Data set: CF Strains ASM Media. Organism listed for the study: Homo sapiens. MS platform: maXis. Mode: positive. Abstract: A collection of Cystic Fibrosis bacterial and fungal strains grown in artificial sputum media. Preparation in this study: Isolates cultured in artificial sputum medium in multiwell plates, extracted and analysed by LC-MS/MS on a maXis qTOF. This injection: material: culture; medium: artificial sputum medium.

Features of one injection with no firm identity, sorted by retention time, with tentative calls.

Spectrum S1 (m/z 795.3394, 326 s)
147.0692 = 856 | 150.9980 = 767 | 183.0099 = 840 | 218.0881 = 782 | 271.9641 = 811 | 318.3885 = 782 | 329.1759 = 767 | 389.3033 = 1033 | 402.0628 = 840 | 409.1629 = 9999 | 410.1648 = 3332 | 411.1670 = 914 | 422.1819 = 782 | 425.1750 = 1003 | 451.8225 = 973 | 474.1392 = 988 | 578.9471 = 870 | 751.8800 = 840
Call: Tentative composition C44H52NaO12+. Another ion of the same compound would help confirm this. Estimated probability 0.51.

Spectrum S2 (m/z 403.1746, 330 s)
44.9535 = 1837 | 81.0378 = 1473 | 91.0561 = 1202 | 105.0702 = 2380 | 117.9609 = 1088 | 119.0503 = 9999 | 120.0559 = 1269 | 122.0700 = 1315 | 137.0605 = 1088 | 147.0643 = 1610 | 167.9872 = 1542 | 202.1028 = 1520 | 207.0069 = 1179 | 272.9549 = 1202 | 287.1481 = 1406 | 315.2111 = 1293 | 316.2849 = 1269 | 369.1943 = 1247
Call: Fragment formulas: 287.1481 C14H23O6+, 147.0643 C6H11O4+, 137.0605 C8H9O2+, 119.0503 C8H7O+, 105.0702 C8H9+. Tentative composition C22H27O7+.

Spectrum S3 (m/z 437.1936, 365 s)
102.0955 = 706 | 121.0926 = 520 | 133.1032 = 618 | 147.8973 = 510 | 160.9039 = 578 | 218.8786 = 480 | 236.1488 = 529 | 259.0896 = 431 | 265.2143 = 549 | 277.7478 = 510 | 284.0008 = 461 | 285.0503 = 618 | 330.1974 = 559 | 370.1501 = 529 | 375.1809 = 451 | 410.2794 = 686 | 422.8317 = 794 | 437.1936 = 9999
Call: Tentative composition C24H30NaO6+. A better scan would help confirm this.

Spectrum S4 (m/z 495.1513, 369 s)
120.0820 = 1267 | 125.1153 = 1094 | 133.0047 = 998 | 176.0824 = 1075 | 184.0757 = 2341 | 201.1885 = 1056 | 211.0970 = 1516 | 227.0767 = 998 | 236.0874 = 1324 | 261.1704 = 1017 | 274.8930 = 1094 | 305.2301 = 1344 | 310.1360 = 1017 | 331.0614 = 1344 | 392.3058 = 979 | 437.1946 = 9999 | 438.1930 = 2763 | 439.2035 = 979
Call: Fragments with one fitting formula: 120.0820 C8H10N+.

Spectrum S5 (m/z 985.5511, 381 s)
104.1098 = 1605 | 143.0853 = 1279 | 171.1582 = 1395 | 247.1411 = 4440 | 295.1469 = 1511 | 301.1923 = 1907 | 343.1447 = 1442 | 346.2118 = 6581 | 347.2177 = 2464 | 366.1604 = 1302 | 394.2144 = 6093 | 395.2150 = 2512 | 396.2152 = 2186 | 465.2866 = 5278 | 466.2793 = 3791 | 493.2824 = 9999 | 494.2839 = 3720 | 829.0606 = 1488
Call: Fragments with one fitting formula: 143.0853 C11H11+.

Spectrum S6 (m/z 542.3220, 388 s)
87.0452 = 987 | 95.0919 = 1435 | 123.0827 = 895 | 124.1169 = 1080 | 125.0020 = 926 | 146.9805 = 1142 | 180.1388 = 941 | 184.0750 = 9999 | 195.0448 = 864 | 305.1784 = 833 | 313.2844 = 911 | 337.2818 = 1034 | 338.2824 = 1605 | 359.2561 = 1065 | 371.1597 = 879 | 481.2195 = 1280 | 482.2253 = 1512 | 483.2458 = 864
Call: Tentatively the lipid LPC 20:5 (C28H48NO7P, [M+H]+). Estimated probability 0.57.

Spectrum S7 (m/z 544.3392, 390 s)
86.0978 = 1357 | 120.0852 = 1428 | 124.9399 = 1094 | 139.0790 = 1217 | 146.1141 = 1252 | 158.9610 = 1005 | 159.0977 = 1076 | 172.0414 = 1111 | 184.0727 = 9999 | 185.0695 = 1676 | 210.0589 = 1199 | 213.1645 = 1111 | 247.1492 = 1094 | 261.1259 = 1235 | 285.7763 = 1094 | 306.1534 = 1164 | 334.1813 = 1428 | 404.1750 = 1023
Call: Tentative composition C28H51NO7P+. Likely class: Glycerophospholipids. Estimated probability 0.81.

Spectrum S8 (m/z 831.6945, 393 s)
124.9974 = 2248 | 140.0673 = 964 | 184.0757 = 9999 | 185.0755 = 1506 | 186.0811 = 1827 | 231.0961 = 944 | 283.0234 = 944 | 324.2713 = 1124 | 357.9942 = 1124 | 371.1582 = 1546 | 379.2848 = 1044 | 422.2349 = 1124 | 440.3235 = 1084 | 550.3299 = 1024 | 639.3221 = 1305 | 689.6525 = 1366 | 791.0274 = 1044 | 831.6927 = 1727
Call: Tentative composition C47H96N2O7P+.
